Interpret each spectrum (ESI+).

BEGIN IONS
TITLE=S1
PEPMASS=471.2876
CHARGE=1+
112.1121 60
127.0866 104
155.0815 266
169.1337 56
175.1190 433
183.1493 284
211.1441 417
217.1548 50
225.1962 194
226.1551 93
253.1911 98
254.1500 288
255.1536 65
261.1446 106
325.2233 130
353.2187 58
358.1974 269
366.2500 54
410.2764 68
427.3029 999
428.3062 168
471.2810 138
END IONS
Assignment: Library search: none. No formula scored well. Low-mass fragments fit 169.1337 C9H17N2O+, 155.0815 C7H11N2O2+, 127.0866 C6H11N2O+, 112.1121 C7H14N+. RT = 2.3 min

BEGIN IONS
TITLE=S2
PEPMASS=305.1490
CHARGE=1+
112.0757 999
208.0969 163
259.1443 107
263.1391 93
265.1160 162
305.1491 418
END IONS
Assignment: C16H21N2O4+; most likely C16H20N2O4 as [M+H]+. No structure assigned. RT = 2.1 min.
Possible structures for C16H20N2O4 [M+H]+ (probability): 0.22 CC(=O)N1CCCC1C(=O)NC(Cc1ccccc1)C(=O)O | 0.78 something else

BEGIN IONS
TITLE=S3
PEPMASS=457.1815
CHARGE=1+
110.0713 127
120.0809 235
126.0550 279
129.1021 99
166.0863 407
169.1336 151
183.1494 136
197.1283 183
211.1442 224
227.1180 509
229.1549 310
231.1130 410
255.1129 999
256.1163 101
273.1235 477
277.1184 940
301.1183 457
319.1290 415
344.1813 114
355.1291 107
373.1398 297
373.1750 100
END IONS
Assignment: C20H29N2O10+; most likely C20H28N2O10 as [M+H]+. No structure assigned. This scan alone may not settle the call. RT = 2.0 min

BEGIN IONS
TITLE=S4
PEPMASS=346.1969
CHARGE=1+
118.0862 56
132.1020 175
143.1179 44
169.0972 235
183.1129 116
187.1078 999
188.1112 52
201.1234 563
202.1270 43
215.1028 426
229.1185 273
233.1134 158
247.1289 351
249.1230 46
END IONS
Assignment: [M+H]+ of C15H27N3O6; a weak lead is Ile-Asp-Val, CCC(C)C(N)C(=O)NC(CC(=O)O)C(=O)NC(C(=O)O)C(C)C or something close to it. Likely class: Polypeptides. RT = 2.0 min

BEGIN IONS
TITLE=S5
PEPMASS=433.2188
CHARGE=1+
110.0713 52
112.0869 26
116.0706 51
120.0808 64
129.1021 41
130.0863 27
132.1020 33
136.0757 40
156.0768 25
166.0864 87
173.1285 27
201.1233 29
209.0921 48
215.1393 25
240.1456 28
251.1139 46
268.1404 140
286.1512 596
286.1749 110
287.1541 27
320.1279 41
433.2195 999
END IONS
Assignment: C20H29N6O5+; most likely C20H28N6O5 as [M+H]+. No structure assigned. RT = 2.1 min

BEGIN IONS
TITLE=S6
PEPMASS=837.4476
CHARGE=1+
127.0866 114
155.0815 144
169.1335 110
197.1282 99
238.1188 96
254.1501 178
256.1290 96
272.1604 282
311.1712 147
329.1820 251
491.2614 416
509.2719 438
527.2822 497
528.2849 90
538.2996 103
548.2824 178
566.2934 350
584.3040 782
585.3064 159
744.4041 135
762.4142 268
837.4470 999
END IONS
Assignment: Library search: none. No formula scored well. Neutral losses: C2H5NO2 to 762.4142. Low-mass fragments fit 169.1335 C9H17N2O+, 155.0815 C7H11N2O2+, 127.0866 C6H11N2O+. RT = 2.3 min

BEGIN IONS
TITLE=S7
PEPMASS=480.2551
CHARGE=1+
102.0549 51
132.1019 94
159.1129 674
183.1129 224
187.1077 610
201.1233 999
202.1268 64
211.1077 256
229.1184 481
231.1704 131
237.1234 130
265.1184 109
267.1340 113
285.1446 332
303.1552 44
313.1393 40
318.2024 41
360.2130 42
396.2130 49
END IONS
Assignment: C20H38N3O10+; most likely C20H37N3O10 as [M+H]+. No structure assigned. RT = 2.3 min

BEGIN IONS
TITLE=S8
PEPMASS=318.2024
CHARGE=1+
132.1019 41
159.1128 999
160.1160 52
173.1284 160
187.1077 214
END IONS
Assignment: C14H28N3O5+; most likely C14H27N3O5 as [M+H]+. No structure assigned. RT = 2.0 min.
Possible structures for C14H27N3O5 [M+H]+ (probability): 0.25 Ser-Val-Leu, CC(C)CC(NC(=O)C(NC(=O)C(N)CO)C(C)C)C(=O)O | 0.12 Ser-Val-Ile, CCC(C)C(NC(=O)C(NC(=O)C(N)CO)C(C)C)C(=O)O | 0.63 something else

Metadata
Sample origin: Rhodococcus sp. OK611
Acquired on: Q Exactive
Preparation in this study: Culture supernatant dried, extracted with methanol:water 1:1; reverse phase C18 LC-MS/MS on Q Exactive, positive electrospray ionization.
Sample metadata: strain: Rhodococcus sp. OK611; extract: methanol-water (1:1); material: culture supernatant; medium: R2A; method: C18 reverse phase, positive mode, Q Exactive
Data set: Populus trees 153 microbial isolates
